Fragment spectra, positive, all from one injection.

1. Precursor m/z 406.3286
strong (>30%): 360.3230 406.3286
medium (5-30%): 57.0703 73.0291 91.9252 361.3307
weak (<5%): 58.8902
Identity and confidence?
Tentative composition C25H44NO3+. This scan alone may not settle the call. RT 399 s.

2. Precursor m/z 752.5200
strong (>30%): 86.0963 [C5H12N+] 146.9818 [C2H5NaO4P+]
medium (5-30%): 65.8901 71.0861 [C5H11+] 81.0705 [C6H9+] 82.9573 87.1006 95.0859 [C7H11+] 123.1173 [C9H15+] 184.0747 [C12H10NO+] 654.8906
Which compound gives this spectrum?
C40H76NNaO8P+; most likely C40H76NO8P as [M+Na]+. No structure assigned. Likely class: Glycerophospholipids. RT 390 s.

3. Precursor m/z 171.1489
strong (>30%): 72.0445 [C3H6NO+ (loss of C6H13N)] 89.0708 [C3H9N2O+ (loss of C6H10)] 171.1490 [C9H19N2O+ (precursor)]
medium (5-30%): 83.0856 [C6H11+ (loss of C3H8N2O)] 86.0971 [C5H12N+ (loss of C4H7NO)]
weak (<5%): 55.0550 90.0751 90.9773 91.9265 130.0625
Identity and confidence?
C9H19N2O+; most likely C9H18N2O as [M+H]+. No structure assigned. RT 388 s.
Structure candidates for C9H18N2O [M+H]+, most likely first: 3-Cyclohexyl-1,1-dimethylurea, CN(C)C(=O)NC1CCCCC1, p=28% | other, p=72%

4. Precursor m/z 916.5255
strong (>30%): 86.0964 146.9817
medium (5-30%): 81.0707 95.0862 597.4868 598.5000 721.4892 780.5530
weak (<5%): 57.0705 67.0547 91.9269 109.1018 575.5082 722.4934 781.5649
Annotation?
Formula: undetermined. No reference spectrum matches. RT 400 s.

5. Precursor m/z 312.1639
strong (>30%): 73.0286 [C3H5O2+] 89.0595 [C4H9O2+] 239.1520
medium (5-30%): 90.9773 107.9676 133.0857 [C6H13O3+] 268.0965 286.1111
weak (<5%): 91.0546 107.0710 203.0659 240.1544 245.1160 272.3186 310.3063
What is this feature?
C12H26NO8+; most likely C12H22O8 as [M+NH4]+. No structure assigned. RT 395 s.
Structure candidates for C12H22O8 [M+NH4]+, most likely first: O=COCCOCCOCCOCCOCCOC=O (in silico), p=16% | O=C(O)CCOCCOCCOCCOCCC(=O)O, p=5% | other, p=79%

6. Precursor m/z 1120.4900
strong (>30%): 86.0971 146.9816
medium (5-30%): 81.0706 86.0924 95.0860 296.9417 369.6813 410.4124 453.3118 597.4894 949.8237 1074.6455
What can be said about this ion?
Formula: undetermined. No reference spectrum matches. RT 396 s.

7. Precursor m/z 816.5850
strong (>30%): 86.0964 [C5H12N+] 146.9817 184.0733 [C5H15NO4P+]
medium (5-30%): 55.0550 [C4H7+] 57.0706 [C4H9+] 69.0706 [C5H9+] 95.0860 [C7H11+] 757.5240
weak (<5%): 67.0549 71.0861 [C5H11+] 83.0860 [C6H11+] 85.1015 93.0702 96.0082 97.1015 [C7H13+] 107.0861 109.1020 [C8H13+] 517.9295 599.3085
Identity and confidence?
Tentative composition C48H83NO7P+. This ion alone may not settle the call. RT 388 s.

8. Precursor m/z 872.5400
strong (>30%): 86.0963 [C5H12N+] 146.9817 [C2H5NaO4P+]
medium (5-30%): 95.0861 [C7H11+] 621.4836 622.4983 623.5060
weak (<5%): 71.0859 79.0548 85.1016 87.1001 119.0862 184.0751 313.2761 745.4876 746.4763 747.5011 789.1434 804.5580 806.5719
Best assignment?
Tentative composition C47H80NNaO10P+. This ion alone may not settle the call. RT 389 s.

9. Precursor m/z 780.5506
strong (>30%): 86.0963 [C5H12N+] 146.9817 184.0732 [C5H15NO4P+]
medium (5-30%): 81.0699 [C6H9+] 95.0854 [C7H11+] 597.4844 598.4873 721.4758 [C41H70O8P+ (loss of C3H9N)]
weak (<5%): 57.0702 67.0544 [C5H7+] 69.0700 71.0731 71.0857 83.0855 85.1011 87.0996 109.1011 124.9997 [C2H6O4P+] 575.5016 722.4813 780.5505 [C44H79NO8P+ (precursor)]
Identity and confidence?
A weak lead: PC 36:5, C44H78NO8P, [M+H]+. RT 383 s.

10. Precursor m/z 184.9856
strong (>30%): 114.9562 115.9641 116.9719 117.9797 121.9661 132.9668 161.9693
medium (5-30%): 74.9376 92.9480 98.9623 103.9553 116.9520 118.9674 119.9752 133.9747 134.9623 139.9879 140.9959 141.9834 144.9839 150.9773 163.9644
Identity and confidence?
Likely inorganic or metal-containing ion. RT 386 s.

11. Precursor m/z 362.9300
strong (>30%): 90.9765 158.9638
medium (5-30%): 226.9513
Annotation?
Probably not a sample metabolite as such: salt cluster ion, C2H9O10SNa6+. RT 393 s.

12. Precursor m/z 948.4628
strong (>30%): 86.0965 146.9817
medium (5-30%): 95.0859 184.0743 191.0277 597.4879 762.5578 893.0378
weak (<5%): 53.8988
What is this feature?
Formula: undetermined. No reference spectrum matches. RT 392 s.

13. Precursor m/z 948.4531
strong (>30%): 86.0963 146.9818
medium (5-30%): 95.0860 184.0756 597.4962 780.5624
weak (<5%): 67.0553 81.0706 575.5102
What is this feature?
Formula: undetermined. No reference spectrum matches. RT 380 s.

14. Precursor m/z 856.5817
strong (>30%): 86.0963 [C5H12N+] 146.9816 [C2H5NaO4P+]
medium (5-30%): 67.0548 [C5H7+] 81.0704 [C6H9+] 95.0864 [C7H11+] 184.0758 [C12H10NO+] 673.5269 674.5270 797.5218
weak (<5%): 57.0706 71.0862 79.0547 85.1015 [C6H13+] 91.0545 91.9276 119.0859 148.9288 203.0471 252.1810 268.0076 786.6027
What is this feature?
Likely the lipid PC 40:6 (C48H84NO8P, [M+Na]+). RT 384 s.

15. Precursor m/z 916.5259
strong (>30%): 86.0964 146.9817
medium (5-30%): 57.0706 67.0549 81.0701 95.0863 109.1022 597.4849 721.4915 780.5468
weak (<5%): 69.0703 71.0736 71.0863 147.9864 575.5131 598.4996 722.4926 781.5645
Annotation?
Formula: undetermined. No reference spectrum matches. RT 390 s.

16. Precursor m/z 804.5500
strong (>30%): 86.0963 [C5H12N+] 146.9817 [C2H5NaO4P+]
medium (5-30%): 57.0703 [C4H9+] 67.0544 [C5H7+] 81.0699 [C6H9+] 95.0854 [C7H11+] 184.0732 621.4839 622.4878 623.4984 745.4749 [C41H71NaO8P+ (loss of C3H9N)]
weak (<5%): 71.0731 71.0857 [C5H11+] 83.0855 85.1011 91.0541 93.0697 109.1011 313.2722 [C19H37O3+] 746.4793 747.4911 804.5509 [C44H80NNaO8P+ (precursor)]
Which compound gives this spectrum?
C44H80NNaO8P+; most likely C44H80NO8P as [M+Na]+. No structure assigned. Likely class: Glycerophospholipids. RT 380 s.

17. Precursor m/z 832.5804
strong (>30%): 86.0964 [C5H12N+] 146.9817 [C2H5NaO4P+] 184.0733
medium (5-30%): 81.0699 [C6H9+] 95.0854 [C7H11+] 649.5160 650.5183 773.5195
weak (<5%): 57.0707 [C4H9+] 67.0550 [C5H7+] 71.0737 71.0863 [C5H11+] 79.0547 85.1014 87.1003 91.0548 [C7H7+] 93.0705 109.1021 119.0871 125.0012 147.9859 341.3093
Best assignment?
Tentative composition C46H84NNaO8P+. Likely class: Glycerophospholipids. RT 394 s.

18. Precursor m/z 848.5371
strong (>30%): 86.0964 [C5H12N+] 146.9817 [C2H5NaO4P+]
medium (5-30%): 67.0545 [C5H7+] 81.0706 [C6H9+] 95.0854 [C7H11+] 597.4846 598.4877 721.4760 780.5515
weak (<5%): 57.0707 69.0705 71.0863 [C5H11+] 83.0861 85.1019 87.1002 109.1026 123.1174 575.5045 722.4930 781.5530
Identity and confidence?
Tentative composition C45H80NNaO10P+. This ion alone may not settle the call. RT 397 s.

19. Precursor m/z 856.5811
strong (>30%): 86.0964 [C5H12N+] 146.9817 [C2H5NaO4P+]
medium (5-30%): 57.0706 [C4H9+] 67.0548 [C5H7+] 71.0736 81.0704 [C6H9+] 85.1019 [C6H13+] 95.0859 [C7H11+] 184.0756 [C12H10NO+] 673.5318
weak (<5%): 55.0212 71.0863 [C5H11+] 109.1019 [C8H13+] 140.0166 169.8369 299.7621 358.1802 387.7188 523.5757 526.0269 538.2333
Identity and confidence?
Tentative composition C48H84NNaO8P+. Likely class: Glycerophospholipids. RT 395 s.

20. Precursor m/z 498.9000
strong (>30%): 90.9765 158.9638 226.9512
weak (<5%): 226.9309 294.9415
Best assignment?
Probably not a sample metabolite as such: salt cluster ion, C7H3O10F6Na6+. RT 400 s.

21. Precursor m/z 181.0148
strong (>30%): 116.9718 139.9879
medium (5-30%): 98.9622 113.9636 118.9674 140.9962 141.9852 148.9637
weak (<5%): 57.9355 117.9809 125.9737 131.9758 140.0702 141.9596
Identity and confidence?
Likely inorganic or metal-containing ion. RT 391 s.

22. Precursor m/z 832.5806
strong (>30%): 86.0963 [C5H12N+] 146.9817 [C2H5NaO4P+] 184.0732
medium (5-30%): 67.0545 [C5H7+] 81.0700 [C6H9+] 95.0854 [C7H11+] 649.5148 650.5176
weak (<5%): 55.0550 57.0702 [C4H9+] 71.0736 71.0862 [C5H11+] 85.1018 87.1005 91.0547 93.0705 [C7H9+] 119.0868 125.0012 147.9866 184.0503 648.5163 773.5239
Annotation?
Tentative composition C46H84NNaO8P+. Likely class: Glycerophospholipids. RT 383 s.

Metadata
Instrument: Q Exactive
Run type: blank
Method: C18 RP-UHPLC, positive mode, Q Exactive
Title: ONR HumanStudy
Accession: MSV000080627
